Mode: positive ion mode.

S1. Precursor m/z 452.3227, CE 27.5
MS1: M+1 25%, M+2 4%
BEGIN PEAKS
57.0708	132 "C4H9+ (*CCCC)";
65.9583	185;
65.9603	363;
89.0604	939 "C4H9O2+";
97.0065	159;
107.0710	211 "C4H11O3+";
133.0863	536 "C6H13O3+";
145.1227	810 "C8H17O2+ (*CCOCCOCCCC)";
155.0706	801 "C8H11O3+";
157.0862	221 "C8H13O3+";
163.1333	999 "C8H19O3+ (*OCCOCCOCCCC)";
173.0813	104 "C8H13O4+";
177.1126	143 "C8H17O4+";
217.1077	354 "C10H17O5+";
239.1494	394 "C10H23O6+";
255.1597	186;
261.1340	114;
317.1966	462
END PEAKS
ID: Likely Bis[2-(2-butoxyethoxy)ethyl] hexandioate, CCCCOCCOCCOC(=O)CCCCC(=O)OCCOCCOCCCC (C22H42O8, [M+NH4]+). Estimated probability 0.71. tR 380 s.
Candidates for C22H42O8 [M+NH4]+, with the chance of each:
- Bis[2-(2-butoxyethoxy)ethyl] hexandioate, CCCCOCCOCCOC(=O)CCCCC(=O)OCCOCCOCCCC (0.71)
- not listed (0.29)

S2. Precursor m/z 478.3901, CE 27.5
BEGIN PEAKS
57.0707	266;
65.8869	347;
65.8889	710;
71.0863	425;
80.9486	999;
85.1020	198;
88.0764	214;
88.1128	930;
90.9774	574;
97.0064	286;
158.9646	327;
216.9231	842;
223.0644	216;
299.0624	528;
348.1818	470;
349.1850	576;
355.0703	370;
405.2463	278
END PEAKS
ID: Tentative composition C29H52NO4+. A better scan would help confirm this. Some main peaks are unassigned, so the spectrum may be mixed. The spectrum may be mixed. tR 376 s.

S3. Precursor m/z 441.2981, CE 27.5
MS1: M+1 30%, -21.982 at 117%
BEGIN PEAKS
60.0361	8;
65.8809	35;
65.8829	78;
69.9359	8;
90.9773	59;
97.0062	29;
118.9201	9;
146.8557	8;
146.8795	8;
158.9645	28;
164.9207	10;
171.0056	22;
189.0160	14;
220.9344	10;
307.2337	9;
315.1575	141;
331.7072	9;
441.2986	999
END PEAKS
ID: Tentative composition C26H42NaO4+. A better scan would help confirm this. tR 377 s.

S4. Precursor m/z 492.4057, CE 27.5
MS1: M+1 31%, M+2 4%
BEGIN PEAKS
60.0816	73 "C3H10N+";
71.0865	79 "C5H11+";
74.0972	167 "C4H12N+";
90.9773	145;
97.0061	93;
97.0085	59;
102.1283	999 "C6H16N+";
117.9979	59;
213.1494	58 "C12H21O3+";
220.9350	202;
255.0841	65;
288.9228	290;
306.8525	134;
414.9646	67;
485.3827	62
END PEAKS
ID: Tentative composition C30H54NO4+. Estimated probability 0.82. tR 379 s.

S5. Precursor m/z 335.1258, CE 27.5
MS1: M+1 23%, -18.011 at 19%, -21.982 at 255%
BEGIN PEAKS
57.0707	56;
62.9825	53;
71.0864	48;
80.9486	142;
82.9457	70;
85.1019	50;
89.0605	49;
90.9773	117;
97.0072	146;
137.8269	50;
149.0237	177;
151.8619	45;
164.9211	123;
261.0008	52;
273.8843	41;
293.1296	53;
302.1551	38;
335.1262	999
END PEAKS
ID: The ion is C19H20NaO4+. This ion alone may not settle the call. tR 375 s.

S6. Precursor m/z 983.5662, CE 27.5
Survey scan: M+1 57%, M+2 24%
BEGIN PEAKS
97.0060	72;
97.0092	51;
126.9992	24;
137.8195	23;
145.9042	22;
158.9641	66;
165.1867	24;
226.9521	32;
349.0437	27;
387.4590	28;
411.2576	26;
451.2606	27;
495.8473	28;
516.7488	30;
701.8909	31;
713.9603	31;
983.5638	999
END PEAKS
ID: Tentative composition C57H84KO11+. This ion alone may not settle the call. tR 376 s.

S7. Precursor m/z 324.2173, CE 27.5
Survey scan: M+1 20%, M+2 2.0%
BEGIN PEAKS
57.0708	251 "C4H9+";
66.0119	374;
66.0139	536;
87.0447	93 "C4H7O2+";
89.0603	136;
97.0083	242;
101.0603	87 "C5H9O2+";
115.0758	83 "C6H11O2+";
116.9667	74;
120.0037	86;
143.9248	74;
149.0237	999 "C8H5O3+ (loss of C10H25NO)";
177.8886	77;
185.8503	78;
198.1216	75;
209.0817	137 "C11H13O4+ (loss of C7H17N)";
238.8100	106;
315.7114	82
END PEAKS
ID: C18H30NO4+; most likely C18H26O4 as [M+NH4]+. No structure assigned. Estimated probability 0.75. tR 378 s.

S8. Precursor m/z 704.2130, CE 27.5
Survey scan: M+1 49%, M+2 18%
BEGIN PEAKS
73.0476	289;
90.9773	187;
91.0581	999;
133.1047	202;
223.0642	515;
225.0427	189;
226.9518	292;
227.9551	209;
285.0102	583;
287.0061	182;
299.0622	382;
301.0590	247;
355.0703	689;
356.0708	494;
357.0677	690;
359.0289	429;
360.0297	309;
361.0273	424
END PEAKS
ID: No confident formula. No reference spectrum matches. tR 375 s.

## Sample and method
Organism: Homo sapiens
Mass spectrometer: Thermo Q Exactive Orbitrap
Time: day 6
Strain: TERT-hWA
Extract: ACN phase
Material: Adipocyte spheroids
Method: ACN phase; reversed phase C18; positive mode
Treatment: adipogenic differentiation cocktail
Title: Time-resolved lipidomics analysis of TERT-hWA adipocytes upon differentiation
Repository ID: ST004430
